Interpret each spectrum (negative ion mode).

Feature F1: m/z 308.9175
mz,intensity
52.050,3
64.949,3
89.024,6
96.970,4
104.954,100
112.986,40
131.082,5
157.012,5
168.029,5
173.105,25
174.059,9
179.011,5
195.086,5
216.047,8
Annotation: Unassigned.

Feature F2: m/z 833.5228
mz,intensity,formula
78.959,32,O3P-
96.970,5,H2O4P-
152.996,51,C3H6O5P-
229.184,4,
253.218,17,C16H29O2-
255.234,32,C16H31O2-
272.218,4,
281.249,17,C18H33O2-
283.265,100,C18H35O2-
327.232,4,
391.225,6,C19H36O6P-
419.257,45,C21H40O6P-
437.269,7,
619.725,4,
673.485,5,C37H70O8P-
681.734,4,
747.504,17,
833.521,34,precursor
Annotation: Best ion formula, uncertain: C43H78O13P-.

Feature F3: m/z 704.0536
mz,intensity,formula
78.959,12,O3P-
84.107,3,
87.895,3,
96.970,2,
111.020,21,C4H3N2O2-
158.925,23,
272.958,6,
273.724,3,
282.040,3,
305.018,13,C9H10N2O8P-
323.029,3,
329.038,2,
362.008,4,
384.985,18,
402.995,100,C9H13N2O12P2-
606.079,24,
632.002,3,
Annotation: Best ion formula, uncertain: C17H29N3O21P3-.

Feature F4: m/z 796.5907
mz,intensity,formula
71.949,4,
82.058,4,
220.783,5,
292.727,5,
305.250,100,C20H33O2-
311.297,55,C20H39O2-
351.300,6,
508.342,6,C25H51NO7P-
532.055,6,
770.632,6,
796.590,8,precursor
Annotation: A weak lead: PE 40:3, C45H84NO8P, [M-H]-.

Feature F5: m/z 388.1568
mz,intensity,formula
89.884,4,
137.908,5,
164.035,61,C8H6NO3-
177.219,4,
228.067,18,C13H10NO3-
334.708,4,
388.157,100,precursor
Annotation: Best ion formula, uncertain: C24H22NO4-.

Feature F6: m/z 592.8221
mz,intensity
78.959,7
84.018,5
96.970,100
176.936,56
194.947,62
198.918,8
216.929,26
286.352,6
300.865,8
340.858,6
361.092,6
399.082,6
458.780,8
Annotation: Likely inorganic or metal-containing ion.

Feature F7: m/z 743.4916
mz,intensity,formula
96.970,7,H2O4P-
152.173,6,
214.955,7,
244.826,6,
251.203,86,C16H27O2-
271.939,7,
281.250,100,C18H33O2-
479.443,7,
541.036,7,
743.493,9,precursor
Annotation: Likely formula C40H73O10P ([M-H]-, ion C40H72O10P-).

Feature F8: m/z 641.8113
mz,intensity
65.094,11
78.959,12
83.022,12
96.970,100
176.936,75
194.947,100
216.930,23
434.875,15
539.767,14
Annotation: Likely inorganic or metal-containing ion.

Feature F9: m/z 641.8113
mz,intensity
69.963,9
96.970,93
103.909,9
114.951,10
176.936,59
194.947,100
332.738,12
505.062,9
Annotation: Likely inorganic or metal-containing ion.

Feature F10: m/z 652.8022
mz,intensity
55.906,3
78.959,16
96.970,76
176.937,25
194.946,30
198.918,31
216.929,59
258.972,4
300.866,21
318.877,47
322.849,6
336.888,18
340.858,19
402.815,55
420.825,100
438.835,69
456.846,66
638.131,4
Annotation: Likely inorganic or metal-containing ion.

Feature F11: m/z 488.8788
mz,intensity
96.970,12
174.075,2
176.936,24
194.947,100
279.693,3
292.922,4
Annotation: Likely inorganic or metal-containing ion.

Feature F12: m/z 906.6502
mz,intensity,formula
78.959,36,O3P-
96.970,100,H2O4P-
356.283,2,
Annotation: A weak lead: PS 40:0, C46H90NO10P, [M+CH3COO]-.

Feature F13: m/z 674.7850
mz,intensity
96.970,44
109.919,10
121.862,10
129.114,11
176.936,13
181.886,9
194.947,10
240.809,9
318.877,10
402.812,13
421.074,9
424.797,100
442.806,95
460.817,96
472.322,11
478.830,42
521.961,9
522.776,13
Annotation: Likely inorganic or metal-containing ion.

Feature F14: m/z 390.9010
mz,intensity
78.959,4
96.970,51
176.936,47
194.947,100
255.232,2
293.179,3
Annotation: Likely inorganic or metal-containing ion.

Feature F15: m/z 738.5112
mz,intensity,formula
115.315,18,
120.202,19,
255.232,29,C16H31O2-
303.233,100,C20H31O2-
Annotation: Likely formula C41H74NO8P ([M-H]-, ion C41H73NO8P-).

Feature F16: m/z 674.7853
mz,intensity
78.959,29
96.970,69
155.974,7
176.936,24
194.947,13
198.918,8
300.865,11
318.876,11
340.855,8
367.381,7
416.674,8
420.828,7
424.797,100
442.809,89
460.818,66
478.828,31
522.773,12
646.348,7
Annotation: Likely inorganic or metal-containing ion.

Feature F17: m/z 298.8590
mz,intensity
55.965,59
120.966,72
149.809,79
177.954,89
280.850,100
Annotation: Likely inorganic or metal-containing ion.

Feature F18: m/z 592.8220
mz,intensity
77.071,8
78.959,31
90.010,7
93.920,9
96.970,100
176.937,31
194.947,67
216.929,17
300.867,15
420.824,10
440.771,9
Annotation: Likely inorganic or metal-containing ion.

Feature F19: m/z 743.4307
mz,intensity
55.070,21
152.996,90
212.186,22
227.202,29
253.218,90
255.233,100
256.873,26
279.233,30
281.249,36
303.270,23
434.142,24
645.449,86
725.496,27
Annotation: Formula candidates: C35H69O12P2- 0.58. Under C35H69O12P2-: main product ions: 645.449 C35H66O8P-, 303.270 C21H35O-, 281.249 C18H33O2-, 279.233 C18H31O2-, 255.233 C16H31O2-, 253.218 C16H29O2-, 227.202 C14H27O2-, 152.996 C3H6O5P-.

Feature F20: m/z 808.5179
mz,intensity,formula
72.911,15,
96.970,24,H2O4P-
140.070,19,
152.996,81,C3H6O5P-
283.265,100,C18H35O2-
312.232,18,C14H35NO4P-
419.258,24,C21H40O6P-
429.839,19,
459.035,17,
534.312,23,C30H47O6P-•
539.395,18,C31H55O7-
652.709,17,
Annotation: Probably PS 38:5, C44H76NO10P, as [M-H]-.

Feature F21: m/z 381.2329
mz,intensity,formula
57.019,4,
61.983,6,
96.960,9,HO4S-
381.232,100,precursor
Annotation: Likely formula C16H34O4S ([M+CH3COO]-, ion C18H37O6S-). Another ion of the same compound would help confirm this.

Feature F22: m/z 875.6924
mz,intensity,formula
78.959,28,O3P-
96.970,5,H2O4P-
102.896,4,
117.840,5,
168.043,100,C4H11NO4P-
333.279,17,C22H37O2-
815.672,98,
Annotation: Probably SM 42:1;O3, C47H95N2O7P, as [M+HCOO]-.

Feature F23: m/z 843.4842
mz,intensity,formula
96.960,7,
152.996,5,
253.218,55,C16H29O2-
281.249,100,C18H33O2-
282.250,5,
292.324,4,
389.212,5,C26H29O3-
481.188,4,
745.509,50,
Annotation: Probably PI 32:1, C41H77O13P, as [M+Cl]-. Another ion of the same compound would help confirm this.

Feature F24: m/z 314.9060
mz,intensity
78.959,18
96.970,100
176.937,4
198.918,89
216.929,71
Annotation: Likely inorganic or metal-containing ion.

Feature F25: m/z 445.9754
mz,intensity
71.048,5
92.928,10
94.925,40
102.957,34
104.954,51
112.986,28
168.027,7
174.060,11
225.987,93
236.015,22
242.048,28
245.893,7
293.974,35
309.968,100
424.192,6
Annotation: Likely inorganic or metal-containing ion.

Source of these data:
Source: Homo sapiens
MS platform: Thermo Q Exactive Orbitrap
Sample: extract: butanol-methanol (1:1); strain: LNCaP AI; method: negative polarity, reversed-phase C18; material: LNCaP AI cells; chromatography: Reversed phase; Acquity CSH C18 (100 x 2.1mm, 1.7um)
Study: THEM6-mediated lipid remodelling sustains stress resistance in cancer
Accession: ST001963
